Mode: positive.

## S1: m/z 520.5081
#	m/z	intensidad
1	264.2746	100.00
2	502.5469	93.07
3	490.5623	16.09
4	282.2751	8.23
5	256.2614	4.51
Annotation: Ion formula C34H66NO2+; adduct and structure open. This scan alone may not settle the call. Much of the strong signal is not assigned to this ion. Eluted at 3421 s.

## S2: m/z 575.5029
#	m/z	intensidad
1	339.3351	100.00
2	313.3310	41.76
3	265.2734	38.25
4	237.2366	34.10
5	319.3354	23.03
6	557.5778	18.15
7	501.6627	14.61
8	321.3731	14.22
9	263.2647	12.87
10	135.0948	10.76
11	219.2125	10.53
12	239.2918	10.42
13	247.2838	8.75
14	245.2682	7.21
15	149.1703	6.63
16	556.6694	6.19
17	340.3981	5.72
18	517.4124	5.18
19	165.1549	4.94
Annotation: Tentative composition C37H67O4+. Eluted at 3361 s.

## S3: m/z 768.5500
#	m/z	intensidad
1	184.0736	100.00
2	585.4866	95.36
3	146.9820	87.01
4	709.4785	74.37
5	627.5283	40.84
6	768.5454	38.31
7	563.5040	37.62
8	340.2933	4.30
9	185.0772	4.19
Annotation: Tentative composition C41H80NNaO8P+. Likely class: Glycerophospholipids. Eluted at 3363 s.
Assigned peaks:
  146.9820 C2H5NaO4P+
  709.4785 C38H71NaO8P+ loss of C3H9N
  768.5454 precursor

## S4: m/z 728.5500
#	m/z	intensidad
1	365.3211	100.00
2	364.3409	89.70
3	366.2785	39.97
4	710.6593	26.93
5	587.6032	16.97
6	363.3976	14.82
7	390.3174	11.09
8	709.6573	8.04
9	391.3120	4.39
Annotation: Ranked ion formulas (unconfirmed): C41H80NO5P2+, score 0.13. Eluted at 3525 s.

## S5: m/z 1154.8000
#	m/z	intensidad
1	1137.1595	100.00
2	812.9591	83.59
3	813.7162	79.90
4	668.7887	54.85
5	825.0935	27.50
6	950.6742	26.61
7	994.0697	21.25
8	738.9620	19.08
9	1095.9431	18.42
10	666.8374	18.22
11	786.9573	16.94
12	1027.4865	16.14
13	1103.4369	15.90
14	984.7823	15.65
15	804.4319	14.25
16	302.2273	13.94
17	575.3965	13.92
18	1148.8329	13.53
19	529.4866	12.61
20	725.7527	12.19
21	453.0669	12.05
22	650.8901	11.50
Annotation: Tentative composition C54H104N15O12+. Eluted at 3531 s.

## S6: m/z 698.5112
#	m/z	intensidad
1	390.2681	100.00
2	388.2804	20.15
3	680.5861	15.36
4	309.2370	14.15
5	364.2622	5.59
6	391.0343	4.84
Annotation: Tentative composition C39H73NO7P+. Eluted at 3347 s.

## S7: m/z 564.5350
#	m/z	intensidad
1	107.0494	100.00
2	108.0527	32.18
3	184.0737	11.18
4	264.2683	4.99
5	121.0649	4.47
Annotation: Tentative composition C36H70NO3+. Eluted at 3456 s.
Assigned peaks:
  107.0494 C7H7O+
  121.0649 C8H9O+
  264.2683 C18H34N+

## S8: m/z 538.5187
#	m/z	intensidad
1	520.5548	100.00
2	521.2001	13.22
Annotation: Ion formula C34H68NO3+; adduct and structure open. This scan alone may not settle the call. Much of the strong signal is not assigned to this ion. Eluted at 3449 s.

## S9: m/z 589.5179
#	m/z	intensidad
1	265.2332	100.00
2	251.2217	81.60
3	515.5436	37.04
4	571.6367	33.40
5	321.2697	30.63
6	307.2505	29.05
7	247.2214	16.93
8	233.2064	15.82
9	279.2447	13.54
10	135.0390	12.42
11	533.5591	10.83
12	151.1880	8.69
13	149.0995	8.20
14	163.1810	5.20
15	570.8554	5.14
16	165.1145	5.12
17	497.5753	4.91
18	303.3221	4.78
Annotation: Ion formula C38H69O4+; adduct and structure open. This scan alone may not settle the call. Eluted at 3401 s.

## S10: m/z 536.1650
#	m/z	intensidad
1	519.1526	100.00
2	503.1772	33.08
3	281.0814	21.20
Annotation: Reads as siloxane background ion. This scan alone may not settle the call. Eluted at 3397 s.

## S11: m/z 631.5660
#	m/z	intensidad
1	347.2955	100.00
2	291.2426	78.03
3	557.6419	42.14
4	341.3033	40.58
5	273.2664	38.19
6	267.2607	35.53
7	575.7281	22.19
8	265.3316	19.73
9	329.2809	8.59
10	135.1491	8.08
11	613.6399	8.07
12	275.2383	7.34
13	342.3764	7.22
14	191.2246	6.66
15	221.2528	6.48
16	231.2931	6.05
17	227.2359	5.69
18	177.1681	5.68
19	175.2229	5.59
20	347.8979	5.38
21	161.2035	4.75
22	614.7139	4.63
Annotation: Tentative composition C41H75O4+. Eluted at 3333 s.

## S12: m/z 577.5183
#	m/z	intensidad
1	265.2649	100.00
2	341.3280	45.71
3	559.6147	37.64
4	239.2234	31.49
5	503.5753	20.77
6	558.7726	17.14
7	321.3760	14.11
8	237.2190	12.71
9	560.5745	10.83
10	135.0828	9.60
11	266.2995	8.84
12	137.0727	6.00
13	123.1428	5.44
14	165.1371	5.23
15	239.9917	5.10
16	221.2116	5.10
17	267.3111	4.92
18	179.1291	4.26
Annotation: Ion formula C37H69O4+; adduct and structure open. This scan alone may not settle the call. Eluted at 3505 s.

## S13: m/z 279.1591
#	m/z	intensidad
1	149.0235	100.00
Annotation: Likely formula C16H22O4 ([M+H]+, ion C16H23O4+). Likely class: Benzene and substituted derivatives. Eluted at 3566 s.
Candidates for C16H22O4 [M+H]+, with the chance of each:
  30% Dibutyl phthalate, CCCCOC(=O)c1ccccc1C(=O)OCCCC
  7% Diisobutyl phthalate, CC(C)COC(=O)c1ccccc1C(=O)OCC(C)C
  5% MEHP, CCCCC(CC)COC(=O)c1ccccc1C(=O)O
  58% other
Assigned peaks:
  149.0235 C8H5O3+ loss of C8H18O

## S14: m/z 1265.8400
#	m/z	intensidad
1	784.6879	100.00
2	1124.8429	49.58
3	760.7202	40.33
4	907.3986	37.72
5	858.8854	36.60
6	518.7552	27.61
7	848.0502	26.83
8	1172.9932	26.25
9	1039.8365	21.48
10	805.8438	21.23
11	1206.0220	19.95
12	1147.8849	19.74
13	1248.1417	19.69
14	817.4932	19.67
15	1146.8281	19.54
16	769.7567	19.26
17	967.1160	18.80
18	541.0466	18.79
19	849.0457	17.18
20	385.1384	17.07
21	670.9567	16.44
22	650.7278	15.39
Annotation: Tentative composition C65H119N2O21+. What was isolated is the M+2 isotope of that ion. Eluted at 3360 s.

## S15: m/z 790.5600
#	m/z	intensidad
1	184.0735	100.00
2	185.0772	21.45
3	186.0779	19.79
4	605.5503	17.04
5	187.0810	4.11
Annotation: Likely formula C42H80NO10P ([M+H]+, ion C42H81NO10P+). This scan alone may not settle the call. Eluted at 3551 s.
Assigned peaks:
  184.0735 C5H15NO4P+
  605.5503 C39H73O4+ loss of C3H8NO6P

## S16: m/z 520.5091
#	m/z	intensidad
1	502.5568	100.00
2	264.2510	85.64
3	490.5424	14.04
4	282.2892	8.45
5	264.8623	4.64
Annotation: Ion formula C34H66NO2+; adduct and structure open. This scan alone may not settle the call. Much of the strong signal is not assigned to this ion. Eluted at 3483 s.

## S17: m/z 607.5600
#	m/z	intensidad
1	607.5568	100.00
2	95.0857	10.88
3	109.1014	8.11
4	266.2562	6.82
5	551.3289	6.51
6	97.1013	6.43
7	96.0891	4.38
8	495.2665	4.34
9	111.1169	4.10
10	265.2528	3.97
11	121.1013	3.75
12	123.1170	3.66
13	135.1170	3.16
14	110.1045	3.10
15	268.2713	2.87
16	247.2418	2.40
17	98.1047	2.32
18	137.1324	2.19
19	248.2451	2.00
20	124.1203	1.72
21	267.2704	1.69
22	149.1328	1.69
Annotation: Low-mass fragments fit 149.1328 C11H17+, 137.1324 C10H17+, 135.1170 C10H15+, 123.1170 C9H15+, 121.1013 C9H13+, 111.1169 C8H15+, 109.1014 C8H13+, 97.1013 C7H13+, 95.0857 C7H11+. Eluted at 3331 s.

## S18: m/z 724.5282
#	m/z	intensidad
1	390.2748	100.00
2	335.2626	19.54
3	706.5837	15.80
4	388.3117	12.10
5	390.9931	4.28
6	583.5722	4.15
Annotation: Ion formula C41H75NO7P+; adduct and structure open. This scan alone may not settle the call. Eluted at 3381 s.

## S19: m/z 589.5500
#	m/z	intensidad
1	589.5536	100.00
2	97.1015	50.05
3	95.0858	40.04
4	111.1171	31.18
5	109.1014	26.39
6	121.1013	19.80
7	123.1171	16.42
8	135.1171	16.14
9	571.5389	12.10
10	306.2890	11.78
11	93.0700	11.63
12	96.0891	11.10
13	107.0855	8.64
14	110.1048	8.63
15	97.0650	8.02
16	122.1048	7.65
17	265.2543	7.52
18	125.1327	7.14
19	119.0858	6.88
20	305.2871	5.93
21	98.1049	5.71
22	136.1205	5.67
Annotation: Ranked ion formulas (unconfirmed): C34H73N2O5+, score 0.70. If right, neutral C34H72N2O5, [M+H]+. If C34H73N2O5+: peaks explained: 571.5389 C34H71N2O4+, 265.2543 C18H33O+, 135.1171 C10H15+, 125.1327 C9H17+, 123.1171 C9H15+, 121.1013 C9H13+, 119.0858 C9H11+, 111.1171 C8H15+, 109.1014 C8H13+, 107.0855 C8H11+, 97.1015 C7H13+, 97.0650 C6H9O+, 95.0858 C7H11+, 93.0700 C7H9+. Neutral losses: H2O to 571.5389. Eluted at 3582 s.

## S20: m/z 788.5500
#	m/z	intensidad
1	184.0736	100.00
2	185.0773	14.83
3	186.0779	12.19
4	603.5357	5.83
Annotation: Probably PS 36:2, C42H78NO10P, as [M+H]+. Eluted at 3384 s.
Assigned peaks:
  184.0736 C5H15NO4P+
  603.5357 C39H71O4+ loss of C3H8NO6P

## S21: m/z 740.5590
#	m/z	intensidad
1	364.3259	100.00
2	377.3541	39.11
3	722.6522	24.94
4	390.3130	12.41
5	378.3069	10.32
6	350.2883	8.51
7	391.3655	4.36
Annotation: Tentative composition C42H79NO7P+. Likely class: Glycerophospholipids. Eluted at 3568 s.
Assigned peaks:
  390.3130 C21H45NO3P+

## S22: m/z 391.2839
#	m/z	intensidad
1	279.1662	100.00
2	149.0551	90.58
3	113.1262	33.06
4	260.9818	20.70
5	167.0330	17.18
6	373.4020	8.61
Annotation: Tentative composition C24H39O4+. Much of the strong signal is not assigned to this ion. Eluted at 3318 s.

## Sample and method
Organism: Homo sapiens
Acquired on: LTQ Orbitrap Velos
Time: 0 h
Material: primary human airway epithelial cells
Method: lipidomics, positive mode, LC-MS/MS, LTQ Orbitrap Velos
Treatment: mock infection
Extract: MPLEx chloroform/methanol, lipid phase
Data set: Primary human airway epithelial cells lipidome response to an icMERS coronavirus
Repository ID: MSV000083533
